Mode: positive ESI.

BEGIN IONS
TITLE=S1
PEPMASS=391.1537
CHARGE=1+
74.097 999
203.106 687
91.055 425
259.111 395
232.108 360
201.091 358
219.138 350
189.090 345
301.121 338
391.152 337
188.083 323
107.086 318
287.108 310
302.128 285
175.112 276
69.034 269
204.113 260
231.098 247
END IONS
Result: Ion formula probably C24H23O5+. It comes off at 7.4 min.
Assigned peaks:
391.152 = C24H23O5+ (precursor)
287.108 = C20H15O2+
259.111 = C19H15O+
203.106 = C13H15O2+
201.091 = C13H13O2+
189.090 = C12H13O2+
188.083 = C12H12O2+•
175.112 = C12H15O+
107.086 = C8H11+
91.055 = C7H7+
69.034 = C4H5O+

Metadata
Source given for the study: environmental samples
Mass spectrometer: Q Exactive HF
Preparation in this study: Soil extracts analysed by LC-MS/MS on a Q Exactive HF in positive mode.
Method: positive mode LC-MS/MS, Q Exactive HF
Material: forest soil
Setting: forest
Title: Tuebingen Forest Soil Meta-Metabolome
